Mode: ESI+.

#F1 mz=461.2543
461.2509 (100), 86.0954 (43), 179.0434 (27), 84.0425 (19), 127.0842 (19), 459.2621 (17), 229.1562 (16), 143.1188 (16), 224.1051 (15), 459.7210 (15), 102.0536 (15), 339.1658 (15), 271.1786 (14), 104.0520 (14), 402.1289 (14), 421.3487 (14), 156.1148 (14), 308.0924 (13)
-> Small ions: 102.0536 C4H8NO2+, 86.0954 C5H12N+. Possible markers: 86.0954 (leucine or isoleucine immonium). No formula scored well. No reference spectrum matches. It comes off at 238 s.

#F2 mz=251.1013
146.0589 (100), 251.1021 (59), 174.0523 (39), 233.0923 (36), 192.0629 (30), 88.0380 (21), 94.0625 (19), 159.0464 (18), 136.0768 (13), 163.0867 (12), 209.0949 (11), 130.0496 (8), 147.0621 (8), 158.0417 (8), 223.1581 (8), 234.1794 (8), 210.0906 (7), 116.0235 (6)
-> [M+H]+ of C12H14N2O4, probably 2-acetamido-4-(2-aminophenyl)-4-oxobutanoic acid, CC(=O)NC(CC(=O)c1ccccc1N)C(=O)O. It comes off at 239 s.
Peak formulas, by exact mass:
251.1021 C12H15N2O4+ (precursor)
233.0923 C12H13N2O3+
192.0629 C10H10NO3+ (*C(CC(=O)c1ccccc1N)C(=O)O)
163.0867 C9H11N2O+
146.0589 C9H8NO+
130.0496 C5H8NO3+ (*CC(NC(C)=O)C(=O)O)
88.0380 C3H6NO2+
Chance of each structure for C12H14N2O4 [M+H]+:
2-acetamido-4-(2-aminophenyl)-4-oxobutanoic acid, CC(=O)NC(CC(=O)c1ccccc1N)C(=O)O (0.78)
2-acetamido-4-anilino-4-oxobutanoic acid, CC(=O)NC(CC(=O)Nc1ccccc1)C(=O)O (0.04)
other (0.18)

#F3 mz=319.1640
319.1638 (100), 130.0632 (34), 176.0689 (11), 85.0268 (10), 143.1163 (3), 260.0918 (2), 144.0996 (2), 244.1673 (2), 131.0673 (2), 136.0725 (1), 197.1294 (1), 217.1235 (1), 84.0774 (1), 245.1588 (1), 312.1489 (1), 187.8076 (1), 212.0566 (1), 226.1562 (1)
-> Tentatively C[N+](C)(C)CC(CC(=O)[O-])OC(=O)Cc1c[nH]c2ccccc12 (C17H22N2O4, [M+H]+). It comes off at 240 s.
Peak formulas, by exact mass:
319.1638 C17H23N2O4+ (precursor)
260.0918 C14H14NO4+
244.1673 C16H22NO+
176.0689 C10H10NO2+
143.1163 C7H15N2O+
130.0632 C9H8N+
85.0268 C4H5O2+
Chance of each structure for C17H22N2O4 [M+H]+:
C[N+](C)(C)CC(CC(=O)[O-])OC(=O)Cc1c[nH]c2ccccc12 (0.61)
other (0.39)

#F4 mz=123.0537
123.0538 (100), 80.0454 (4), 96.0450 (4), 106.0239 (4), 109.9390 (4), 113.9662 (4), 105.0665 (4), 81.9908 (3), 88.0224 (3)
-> Likely inorganic or metal-containing ion. This scan alone may not settle the call. It comes off at 240 s.

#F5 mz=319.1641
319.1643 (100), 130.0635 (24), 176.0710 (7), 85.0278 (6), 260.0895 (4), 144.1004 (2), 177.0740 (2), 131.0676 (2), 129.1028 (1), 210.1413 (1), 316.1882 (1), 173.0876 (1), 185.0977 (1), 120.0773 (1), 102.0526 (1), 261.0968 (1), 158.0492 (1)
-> Tentatively C[N+](C)(C)CC(CC(=O)[O-])OC(=O)Cc1c[nH]c2ccccc12 (C17H22N2O4, [M+H]+). It comes off at 241 s.
Peak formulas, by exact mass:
319.1643 C17H23N2O4+ (precursor)
260.0895 C14H14NO4+
144.1004 C7H14NO2+
130.0635 C9H8N+
85.0278 C4H5O2+
Chance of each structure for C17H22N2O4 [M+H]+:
C[N+](C)(C)CC(CC(=O)[O-])OC(=O)Cc1c[nH]c2ccccc12 (0.63)
other (0.37)

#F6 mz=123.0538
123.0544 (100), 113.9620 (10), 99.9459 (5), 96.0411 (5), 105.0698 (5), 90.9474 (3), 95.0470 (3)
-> Likely inorganic or metal-containing ion. It comes off at 241 s.

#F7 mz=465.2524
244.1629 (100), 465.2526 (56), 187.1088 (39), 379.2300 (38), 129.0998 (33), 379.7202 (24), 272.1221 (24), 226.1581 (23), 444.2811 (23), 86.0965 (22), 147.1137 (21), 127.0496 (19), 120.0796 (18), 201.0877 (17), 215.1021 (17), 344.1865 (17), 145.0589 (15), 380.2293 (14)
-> Small ions: 145.0589 C5H9N2O3+, 120.0796 C8H10N+, 86.0965 C5H12N+. Possible markers: 120.0796 (phenylalanine immonium), 86.0965 (leucine or isoleucine immonium). No formula scored well. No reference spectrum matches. It comes off at 241 s.

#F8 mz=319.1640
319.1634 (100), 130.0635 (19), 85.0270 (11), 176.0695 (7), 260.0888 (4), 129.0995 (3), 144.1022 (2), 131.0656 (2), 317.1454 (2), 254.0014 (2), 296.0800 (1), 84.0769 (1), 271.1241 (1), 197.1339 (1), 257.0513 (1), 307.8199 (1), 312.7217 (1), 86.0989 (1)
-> Tentatively C[N+](C)(C)CC(CC(=O)[O-])OC(=O)Cc1c[nH]c2ccccc12 (C17H22N2O4, [M+H]+). It comes off at 242 s.
Peak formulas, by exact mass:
319.1634 C17H23N2O4+ (precursor)
260.0888 C14H14NO4+
176.0695 C10H10NO2+
144.1022 C7H14NO2+
130.0635 C9H8N+
85.0270 C4H5O2+
Chance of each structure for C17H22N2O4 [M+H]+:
C[N+](C)(C)CC(CC(=O)[O-])OC(=O)Cc1c[nH]c2ccccc12 (0.60)
other (0.40)

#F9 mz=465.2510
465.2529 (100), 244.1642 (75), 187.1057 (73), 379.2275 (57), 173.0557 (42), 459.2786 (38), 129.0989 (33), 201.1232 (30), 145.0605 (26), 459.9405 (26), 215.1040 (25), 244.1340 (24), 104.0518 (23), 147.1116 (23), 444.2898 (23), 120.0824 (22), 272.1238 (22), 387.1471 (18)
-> No formula scored well. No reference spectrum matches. It comes off at 244 s.

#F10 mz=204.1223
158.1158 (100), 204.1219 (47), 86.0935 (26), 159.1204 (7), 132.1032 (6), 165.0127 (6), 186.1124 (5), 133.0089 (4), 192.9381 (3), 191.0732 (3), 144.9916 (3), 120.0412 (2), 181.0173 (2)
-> The ion is C9H18NO4+. This scan alone may not settle the call. It comes off at 246 s.
Peak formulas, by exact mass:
204.1219 C9H18NO4+ (precursor)
186.1124 C9H16NO3+
158.1158 C8H16NO2+

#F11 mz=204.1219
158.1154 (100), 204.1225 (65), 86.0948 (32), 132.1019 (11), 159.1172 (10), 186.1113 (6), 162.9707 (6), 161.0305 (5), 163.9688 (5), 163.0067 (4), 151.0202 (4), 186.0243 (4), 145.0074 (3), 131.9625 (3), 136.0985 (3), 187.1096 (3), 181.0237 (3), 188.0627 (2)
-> The ion is C9H18NO4+. This scan alone may not settle the call. It comes off at 248 s.
Peak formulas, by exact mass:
204.1225 C9H18NO4+ (precursor)
186.1113 C9H16NO3+
158.1154 C8H16NO2+
132.1019 C6H14NO2+
86.0948 C5H12N+

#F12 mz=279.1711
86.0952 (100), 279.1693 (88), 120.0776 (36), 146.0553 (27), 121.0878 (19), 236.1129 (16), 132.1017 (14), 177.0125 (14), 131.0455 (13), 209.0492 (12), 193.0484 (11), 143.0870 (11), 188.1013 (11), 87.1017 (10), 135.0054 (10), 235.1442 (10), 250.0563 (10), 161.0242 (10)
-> C15H23N2O3+; most likely C15H22N2O3 as [M+H]+. No structure assigned. This scan alone may not settle the call. It comes off at 249 s.
Peak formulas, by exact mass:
279.1693 C15H23N2O3+ (precursor)
235.1442 C13H19N2O2+
132.1017 C6H14NO2+
131.0455 C4H7N2O3+
86.0952 C5H12N+

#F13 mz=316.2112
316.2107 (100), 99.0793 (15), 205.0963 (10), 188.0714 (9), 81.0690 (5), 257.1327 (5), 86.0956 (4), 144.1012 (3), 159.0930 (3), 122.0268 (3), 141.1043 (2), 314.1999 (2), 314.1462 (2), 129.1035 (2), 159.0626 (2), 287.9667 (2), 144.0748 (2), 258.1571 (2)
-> Tentative composition C16H30NO5+. It comes off at 253 s.

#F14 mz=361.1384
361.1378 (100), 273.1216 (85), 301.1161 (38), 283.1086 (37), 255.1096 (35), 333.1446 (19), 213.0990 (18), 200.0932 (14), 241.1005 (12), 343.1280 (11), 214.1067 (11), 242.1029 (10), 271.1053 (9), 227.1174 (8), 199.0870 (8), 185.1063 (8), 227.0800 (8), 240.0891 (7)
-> C18H21N2O6+; most likely C18H20N2O6 as [M+H]+. No structure assigned. It comes off at 253 s.
Peak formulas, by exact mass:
361.1378 C18H21N2O6+ (precursor)
343.1280 C18H19N2O5+
333.1446 C17H21N2O5+
301.1161 C16H17N2O4+
273.1216 C15H17N2O3+
271.1053 C15H15N2O3+
255.1096 C15H15N2O2+
227.1174 C14H15N2O+
227.0800 C13H11N2O2+
214.1067 C10H16NO4+
199.0870 C12H11N2O+
185.1063 C12H13N2+

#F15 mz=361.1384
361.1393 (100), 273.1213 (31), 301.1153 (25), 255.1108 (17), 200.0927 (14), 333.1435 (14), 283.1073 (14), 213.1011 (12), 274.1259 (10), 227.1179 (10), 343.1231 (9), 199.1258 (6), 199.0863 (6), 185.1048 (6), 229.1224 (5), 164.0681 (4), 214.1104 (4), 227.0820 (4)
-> C18H21N2O6+; most likely C18H20N2O6 as [M+H]+. No structure assigned. It comes off at 254 s.
Peak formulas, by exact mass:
361.1393 C18H21N2O6+ (precursor)
333.1435 C17H21N2O5+
301.1153 C16H17N2O4+
283.1073 C16H15N2O3+
273.1213 C15H17N2O3+
255.1108 C15H15N2O2+
229.1224 C15H17O2+
227.1179 C14H15N2O+
213.1011 C13H13N2O+
199.0863 C12H11N2O+
185.1048 C12H13N2+

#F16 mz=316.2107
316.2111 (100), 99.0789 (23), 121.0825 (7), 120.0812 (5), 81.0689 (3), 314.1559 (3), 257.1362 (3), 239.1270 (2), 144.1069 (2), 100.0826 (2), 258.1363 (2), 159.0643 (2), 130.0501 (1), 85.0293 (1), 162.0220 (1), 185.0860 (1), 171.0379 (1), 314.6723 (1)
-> Tentative composition C16H30NO5+. It comes off at 255 s.
Peak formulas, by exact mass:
316.2111 C16H30NO5+ (precursor)
257.1362 C13H21O5+
239.1270 C13H19O4+
159.0643 C7H11O4+
130.0501 C5H8NO3+
120.0812 C8H10N+
99.0789 C6H11O+
81.0689 C6H9+

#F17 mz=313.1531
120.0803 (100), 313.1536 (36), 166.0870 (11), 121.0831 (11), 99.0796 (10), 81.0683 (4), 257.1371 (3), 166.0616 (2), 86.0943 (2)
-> Tentatively Phe-Phe, NC(Cc1ccccc1)C(=O)NC(Cc1ccccc1)C(=O)O or a related isomer (C18H20N2O3, [M+H]+). This scan alone may not settle the call. It comes off at 255 s.
Peak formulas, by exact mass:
313.1536 C18H21N2O3+ (precursor)
120.0803 C8H10N+
99.0796 C6H11O+
Chance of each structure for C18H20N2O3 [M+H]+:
Phe-Phe, NC(Cc1ccccc1)C(=O)NC(Cc1ccccc1)C(=O)O (0.52)
Cc1ccc(NC(=O)NC(Cc2ccccc2)C(=O)O)cc1C (0.05)
other (0.43)

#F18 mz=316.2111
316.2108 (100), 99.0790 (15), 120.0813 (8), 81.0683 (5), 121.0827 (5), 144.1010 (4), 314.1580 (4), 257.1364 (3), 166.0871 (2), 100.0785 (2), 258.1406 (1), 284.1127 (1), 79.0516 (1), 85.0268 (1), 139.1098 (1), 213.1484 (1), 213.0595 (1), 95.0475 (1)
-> C16H30NO5+; most likely C16H29NO5 as [M+H]+. No structure assigned. It comes off at 256 s.
Peak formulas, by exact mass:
316.2108 C16H30NO5+ (precursor)
257.1364 C13H21O5+
213.1484 C12H21O3+
144.1010 C7H14NO2+
139.1098 C9H15O+
120.0813 C8H10N+
99.0790 C6H11O+
95.0475 C6H7O+
85.0268 C4H5O2+
81.0683 C6H9+

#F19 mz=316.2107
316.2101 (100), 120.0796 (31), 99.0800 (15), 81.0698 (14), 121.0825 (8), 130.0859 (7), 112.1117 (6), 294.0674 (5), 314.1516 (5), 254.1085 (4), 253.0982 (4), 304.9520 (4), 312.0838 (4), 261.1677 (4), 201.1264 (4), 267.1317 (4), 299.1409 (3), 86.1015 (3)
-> C16H30NO5+; most likely C16H29NO5 as [M+H]+. No structure assigned. This scan alone may not settle the call. It comes off at 257 s.
Peak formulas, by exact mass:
316.2101 C16H30NO5+ (precursor)
261.1677 C13H25O5+
201.1264 C14H17O+
130.0859 C6H12NO2+
120.0796 C8H10N+
112.1117 C7H14N+
99.0800 C6H11O+
81.0698 C6H9+

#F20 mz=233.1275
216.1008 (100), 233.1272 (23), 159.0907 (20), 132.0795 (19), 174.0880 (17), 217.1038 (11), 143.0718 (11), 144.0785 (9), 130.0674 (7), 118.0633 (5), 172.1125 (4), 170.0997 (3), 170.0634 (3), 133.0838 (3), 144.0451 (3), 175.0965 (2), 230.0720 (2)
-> The ion is C13H17N2O2+. This scan alone may not settle the call. It comes off at 259 s.
Peak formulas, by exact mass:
233.1272 C13H17N2O2+ (precursor)
216.1008 C13H14NO2+
159.0907 C10H11N2+
132.0795 C9H10N+
118.0633 C8H8N+

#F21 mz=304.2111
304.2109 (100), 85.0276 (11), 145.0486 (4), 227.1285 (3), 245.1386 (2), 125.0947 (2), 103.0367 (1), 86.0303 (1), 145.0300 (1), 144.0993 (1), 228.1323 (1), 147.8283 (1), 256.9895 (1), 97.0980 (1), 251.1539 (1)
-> The ion is C15H30NO5+. This scan alone may not settle the call. It comes off at 260 s.
Peak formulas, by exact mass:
304.2109 C15H30NO5+ (precursor)
245.1386 C12H21O5+
145.0486 C6H9O4+
125.0947 C8H13O+
85.0276 C4H5O2+

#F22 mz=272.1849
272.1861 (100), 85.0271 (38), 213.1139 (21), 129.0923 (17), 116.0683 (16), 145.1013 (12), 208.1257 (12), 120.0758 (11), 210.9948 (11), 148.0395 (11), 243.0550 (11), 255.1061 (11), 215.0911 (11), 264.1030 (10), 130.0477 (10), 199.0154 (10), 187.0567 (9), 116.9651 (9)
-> Tentative composition C14H26NO4+. It comes off at 260 s.

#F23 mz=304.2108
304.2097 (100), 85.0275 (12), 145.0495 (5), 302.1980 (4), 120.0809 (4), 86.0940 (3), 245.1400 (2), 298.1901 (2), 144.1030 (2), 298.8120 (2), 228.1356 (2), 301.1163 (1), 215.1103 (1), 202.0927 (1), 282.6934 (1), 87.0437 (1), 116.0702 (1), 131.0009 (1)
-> Tentatively the lipid CAR 8:0;O (C15H29NO5, [M+H]+). This scan alone may not settle the call. It comes off at 261 s.
Peak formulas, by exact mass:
304.2097 C15H30NO5+ (precursor)
145.0495 C6H9O4+
120.0809 C8H10N+
116.0702 C5H10NO2+
87.0437 C4H7O2+
85.0275 C4H5O2+

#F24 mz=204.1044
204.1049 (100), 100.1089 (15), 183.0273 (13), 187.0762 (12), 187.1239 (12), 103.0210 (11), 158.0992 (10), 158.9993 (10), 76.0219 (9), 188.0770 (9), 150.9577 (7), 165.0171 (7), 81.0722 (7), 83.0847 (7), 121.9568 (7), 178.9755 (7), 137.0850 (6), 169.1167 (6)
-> The ion is C9H18NO2S+. This scan alone may not settle the call. It comes off at 261 s.

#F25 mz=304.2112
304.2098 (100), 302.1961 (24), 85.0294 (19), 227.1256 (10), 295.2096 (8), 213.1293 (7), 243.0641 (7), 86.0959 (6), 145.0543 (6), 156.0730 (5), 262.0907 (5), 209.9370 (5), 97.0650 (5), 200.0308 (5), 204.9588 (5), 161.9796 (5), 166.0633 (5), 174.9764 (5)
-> The ion is C15H30NO5+. This scan alone may not settle the call. It comes off at 266 s.

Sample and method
Organism: Mus musculus
Acquired on: maXis
Health: autism spectrum disorder model
Study: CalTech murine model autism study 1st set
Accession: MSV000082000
